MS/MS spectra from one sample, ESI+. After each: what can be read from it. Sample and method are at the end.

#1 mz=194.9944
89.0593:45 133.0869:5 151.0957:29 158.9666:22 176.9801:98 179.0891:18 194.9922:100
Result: Reads as inorganic or metal-containing ion. A better scan would help confirm this. (p = 0.78). Retention 1.6 min.

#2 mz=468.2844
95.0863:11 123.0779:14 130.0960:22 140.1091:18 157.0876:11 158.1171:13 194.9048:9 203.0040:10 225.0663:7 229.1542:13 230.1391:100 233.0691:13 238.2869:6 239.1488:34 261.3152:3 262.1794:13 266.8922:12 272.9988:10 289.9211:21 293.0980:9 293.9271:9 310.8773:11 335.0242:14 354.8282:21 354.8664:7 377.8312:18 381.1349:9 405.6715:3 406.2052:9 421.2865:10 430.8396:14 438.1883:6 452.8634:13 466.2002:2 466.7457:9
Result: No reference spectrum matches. Formula: undetermined. Small ions: 130.0960 C5H12N3O+, 95.0863 C7H11+. Retention 1.8 min.

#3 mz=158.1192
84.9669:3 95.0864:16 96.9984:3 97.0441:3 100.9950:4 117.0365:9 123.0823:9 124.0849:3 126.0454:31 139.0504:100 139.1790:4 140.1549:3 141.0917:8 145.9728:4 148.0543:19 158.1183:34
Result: Ion formula probably C8H16NO2+. Some main peaks are unassigned, so the spectrum may be mixed. Retention 1.8 min.

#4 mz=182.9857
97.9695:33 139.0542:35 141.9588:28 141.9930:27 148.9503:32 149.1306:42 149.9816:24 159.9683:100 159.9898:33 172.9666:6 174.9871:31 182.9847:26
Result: Reads as inorganic or metal-containing ion. A better scan would help confirm this. (p = 0.78). Retention 1.7 min.

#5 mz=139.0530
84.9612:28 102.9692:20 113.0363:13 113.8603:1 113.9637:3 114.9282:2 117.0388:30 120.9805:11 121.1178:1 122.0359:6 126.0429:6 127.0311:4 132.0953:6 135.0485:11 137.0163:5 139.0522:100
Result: Reads as inorganic or metal-containing ion. A better scan would help confirm this. (p = 0.78). Retention 1.8 min.

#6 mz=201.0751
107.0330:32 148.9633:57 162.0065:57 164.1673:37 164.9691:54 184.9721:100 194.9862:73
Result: Reads as inorganic or metal-containing ion. A better scan would help confirm this. (p = 0.76). Retention 1.7 min.

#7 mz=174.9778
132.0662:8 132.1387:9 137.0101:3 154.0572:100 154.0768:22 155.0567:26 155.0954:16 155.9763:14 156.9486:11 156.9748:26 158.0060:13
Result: Reads as inorganic or metal-containing ion. A better scan would help confirm this. (p = 0.68). Retention 1.7 min.

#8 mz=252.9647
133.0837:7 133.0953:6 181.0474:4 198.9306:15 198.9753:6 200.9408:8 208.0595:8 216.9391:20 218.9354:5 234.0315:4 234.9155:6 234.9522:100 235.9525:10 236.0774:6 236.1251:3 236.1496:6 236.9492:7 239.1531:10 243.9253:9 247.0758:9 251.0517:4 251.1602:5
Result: Reads as inorganic or metal-containing ion. (p = 0.80). Retention 1.6 min.

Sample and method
Species: Homo sapiens
Acquired on: maXis
Preparation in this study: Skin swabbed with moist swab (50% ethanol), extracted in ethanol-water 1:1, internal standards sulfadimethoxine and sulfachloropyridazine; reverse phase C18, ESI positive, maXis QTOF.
This injection: method: C18 reverse phase, ESI positive, maXis; extract: ethanol-water 1:1; material: facial skin swab; clinical group: healthy
Dataset: Shiseido skin samples
